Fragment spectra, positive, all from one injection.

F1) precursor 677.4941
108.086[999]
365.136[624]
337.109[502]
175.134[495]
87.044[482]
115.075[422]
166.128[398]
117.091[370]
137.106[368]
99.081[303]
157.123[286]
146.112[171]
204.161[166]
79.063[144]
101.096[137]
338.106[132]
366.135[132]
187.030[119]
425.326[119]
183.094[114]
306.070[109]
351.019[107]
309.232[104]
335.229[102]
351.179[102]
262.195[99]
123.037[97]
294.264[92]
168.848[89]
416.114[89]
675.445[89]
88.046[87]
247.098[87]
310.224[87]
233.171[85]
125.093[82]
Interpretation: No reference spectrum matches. No formula scored well. Low-mass fragments fit 157.123 C9H17O2+, 101.096 C6H13O+, 99.081 C6H11O+, 87.044 C4H7O2+. Retention time: 470 s.

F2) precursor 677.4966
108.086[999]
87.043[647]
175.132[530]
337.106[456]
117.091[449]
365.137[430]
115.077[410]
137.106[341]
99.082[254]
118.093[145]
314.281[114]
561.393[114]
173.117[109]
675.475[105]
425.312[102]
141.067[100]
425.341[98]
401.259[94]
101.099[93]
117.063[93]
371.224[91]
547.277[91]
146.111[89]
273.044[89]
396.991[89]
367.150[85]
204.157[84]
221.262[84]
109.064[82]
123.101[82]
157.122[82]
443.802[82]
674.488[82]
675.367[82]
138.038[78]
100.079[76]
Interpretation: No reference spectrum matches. No formula scored well. Low-mass fragments fit 173.117 C9H17O3+, 157.122 C9H17O2+, 117.091 C6H13O2+, 87.043 C4H7O2+. Retention time: 471 s.

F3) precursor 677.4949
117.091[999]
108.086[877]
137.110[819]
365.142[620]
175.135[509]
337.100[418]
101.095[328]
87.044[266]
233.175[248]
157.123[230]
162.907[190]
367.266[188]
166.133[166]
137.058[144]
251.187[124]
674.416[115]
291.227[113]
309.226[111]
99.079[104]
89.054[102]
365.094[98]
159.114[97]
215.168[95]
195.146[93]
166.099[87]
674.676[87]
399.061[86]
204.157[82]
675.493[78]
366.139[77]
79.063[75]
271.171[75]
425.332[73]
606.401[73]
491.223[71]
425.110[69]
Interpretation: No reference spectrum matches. No formula scored well. Low-mass fragments fit 117.091 C6H13O2+, 87.044 C4H7O2+. Retention time: 472 s.

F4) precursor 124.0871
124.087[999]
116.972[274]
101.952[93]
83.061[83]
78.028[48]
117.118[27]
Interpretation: Ion formula C6H10N3+; adduct and structure open. A better scan would help confirm this. Retention time: 473 s.

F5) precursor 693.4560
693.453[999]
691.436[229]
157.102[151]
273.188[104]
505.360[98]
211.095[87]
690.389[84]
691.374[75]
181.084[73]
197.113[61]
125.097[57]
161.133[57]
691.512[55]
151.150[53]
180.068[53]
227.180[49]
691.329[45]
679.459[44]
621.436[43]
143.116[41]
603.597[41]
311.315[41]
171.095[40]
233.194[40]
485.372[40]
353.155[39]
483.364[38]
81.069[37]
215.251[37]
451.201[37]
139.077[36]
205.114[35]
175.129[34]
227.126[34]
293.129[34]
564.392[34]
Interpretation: Ion formula C37H66NaO10+; adduct and structure open. A better scan would help confirm this. Retention time: 473 s.

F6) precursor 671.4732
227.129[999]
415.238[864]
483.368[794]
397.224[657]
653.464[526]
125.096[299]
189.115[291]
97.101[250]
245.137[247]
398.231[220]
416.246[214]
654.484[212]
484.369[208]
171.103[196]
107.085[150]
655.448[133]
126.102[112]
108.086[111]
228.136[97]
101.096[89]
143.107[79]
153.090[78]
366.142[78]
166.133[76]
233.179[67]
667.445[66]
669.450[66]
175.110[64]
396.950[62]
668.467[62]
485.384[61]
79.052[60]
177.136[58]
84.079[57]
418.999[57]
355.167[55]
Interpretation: Ion formula C37H67O10+; adduct and structure open. A better scan would help confirm this. Retention time: 473 s.

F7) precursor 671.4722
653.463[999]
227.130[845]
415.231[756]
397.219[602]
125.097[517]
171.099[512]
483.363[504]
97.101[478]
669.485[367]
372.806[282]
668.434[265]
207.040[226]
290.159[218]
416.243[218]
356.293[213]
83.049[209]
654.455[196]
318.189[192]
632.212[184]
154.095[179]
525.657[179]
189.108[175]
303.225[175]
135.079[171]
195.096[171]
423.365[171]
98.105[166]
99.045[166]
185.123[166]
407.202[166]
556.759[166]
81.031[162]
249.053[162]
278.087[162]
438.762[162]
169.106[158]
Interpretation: Ion formula C37H67O10+; adduct and structure open. A better scan would help confirm this. Retention time: 474 s.

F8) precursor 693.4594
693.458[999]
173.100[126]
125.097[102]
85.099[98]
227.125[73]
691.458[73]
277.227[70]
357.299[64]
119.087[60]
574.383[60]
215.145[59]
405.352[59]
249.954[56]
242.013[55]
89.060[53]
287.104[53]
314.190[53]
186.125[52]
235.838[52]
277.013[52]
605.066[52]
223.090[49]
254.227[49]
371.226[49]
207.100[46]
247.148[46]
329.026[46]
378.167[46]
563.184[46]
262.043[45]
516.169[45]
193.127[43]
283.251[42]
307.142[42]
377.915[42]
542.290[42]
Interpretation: Best ion formula, uncertain: C37H66NaO10+. A better scan would help confirm this. Retention time: 475 s.

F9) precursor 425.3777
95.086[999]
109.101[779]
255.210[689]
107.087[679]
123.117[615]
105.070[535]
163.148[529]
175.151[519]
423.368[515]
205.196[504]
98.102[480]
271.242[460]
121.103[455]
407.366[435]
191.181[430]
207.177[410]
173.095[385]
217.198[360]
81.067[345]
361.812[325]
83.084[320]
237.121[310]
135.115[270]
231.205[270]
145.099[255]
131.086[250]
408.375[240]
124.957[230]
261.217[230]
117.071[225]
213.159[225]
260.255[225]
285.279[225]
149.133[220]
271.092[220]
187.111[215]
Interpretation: Ion formula C30H49O+; adduct and structure open. Retention time: 476 s.

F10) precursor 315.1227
149.059[999] (C9H9O2+ (loss of C9H10O3))
105.035[387]
209.157[110]
115.966[99]
201.867[92]
106.035[83]
262.909[83]
256.269[81]
122.978[76]
240.038[76]
240.245[76]
97.024[74]
113.076[71]
150.067[69]
171.964[67]
133.929[64]
117.070[60] (C9H9+ (loss of C9H10O5))
191.961[55]
313.236[55]
257.158[53]
180.103[51]
308.914[48]
150.961[44]
294.915[44]
Interpretation: [M+H]+ of C18H18O5; probably Diethylene glycol dibenzoate, O=C(OCCOCCOC(=O)c1ccccc1)c1ccccc1 or a near isomer. Retention time: 477 s.
Chance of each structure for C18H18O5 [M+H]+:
- Diethylene glycol dibenzoate, O=C(OCCOCCOC(=O)c1ccccc1)c1ccccc1, p=0.44
- something else, p=0.56

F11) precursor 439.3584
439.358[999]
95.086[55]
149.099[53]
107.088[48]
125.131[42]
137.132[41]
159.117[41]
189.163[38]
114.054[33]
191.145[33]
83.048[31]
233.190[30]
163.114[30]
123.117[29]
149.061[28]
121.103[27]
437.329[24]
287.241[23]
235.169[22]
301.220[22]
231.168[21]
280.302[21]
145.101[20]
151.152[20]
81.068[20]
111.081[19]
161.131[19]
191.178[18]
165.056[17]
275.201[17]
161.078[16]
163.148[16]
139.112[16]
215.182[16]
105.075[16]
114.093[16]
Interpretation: Ion formula C30H47O2+; adduct and structure open. Retention time: 478 s.

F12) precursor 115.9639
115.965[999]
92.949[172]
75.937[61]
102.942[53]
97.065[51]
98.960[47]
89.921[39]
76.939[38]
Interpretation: Likely inorganic or metal-containing ion. Retention time: 479 s.

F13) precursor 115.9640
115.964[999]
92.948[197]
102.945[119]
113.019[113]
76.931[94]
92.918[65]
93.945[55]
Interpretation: Likely inorganic or metal-containing ion. A better scan would help confirm this. Retention time: 481 s.

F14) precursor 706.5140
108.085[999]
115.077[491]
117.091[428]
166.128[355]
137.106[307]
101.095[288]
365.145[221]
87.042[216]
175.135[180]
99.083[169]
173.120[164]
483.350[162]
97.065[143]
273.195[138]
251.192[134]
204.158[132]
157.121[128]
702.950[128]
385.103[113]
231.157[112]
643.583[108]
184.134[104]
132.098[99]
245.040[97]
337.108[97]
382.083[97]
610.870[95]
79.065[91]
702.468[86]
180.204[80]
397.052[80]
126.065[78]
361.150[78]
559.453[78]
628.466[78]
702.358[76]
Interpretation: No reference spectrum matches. No formula scored well. Low-mass fragments fit 117.091 C6H13O2+, 97.065 C6H9O+. Retention time: 481 s.

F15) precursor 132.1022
86.096[999] (C5H12N+ (loss of CH2O2))
132.101[249] (C6H14NO2+ precursor)
115.964[98]
88.103[69]
78.998[66]
118.960[63]
85.008[61]
121.962[58]
75.100[40]
87.100[40]
Interpretation: [M+H]+ of C6H13NO2; a weak lead is Leucine, CC(C)CC(N)C(=O)O or something close to it. Likely class: Carboxylic acids and derivatives. Retention time: 481 s.
Chance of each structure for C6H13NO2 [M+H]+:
- Leucine, CC(C)CC(N)C(=O)O, p=0.51
- Isoleucine, CCC(C)C(N)C(=O)O, p=0.07
- something else, p=0.42

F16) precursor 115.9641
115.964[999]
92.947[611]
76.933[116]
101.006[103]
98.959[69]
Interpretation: Likely inorganic or metal-containing ion. Retention time: 482 s.

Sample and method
Species: Homo sapiens
Mass spectrometer: maXis
Preparation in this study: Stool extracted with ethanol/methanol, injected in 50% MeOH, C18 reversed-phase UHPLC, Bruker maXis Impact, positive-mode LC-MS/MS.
Sample metadata: clinical group: rotavirus vaccine non-responder; material: stool; extract: ethanol extraction; recent antibiotic use: <6 months
Study: CMI - UVA Fecal Metabolomics 10.11.2018
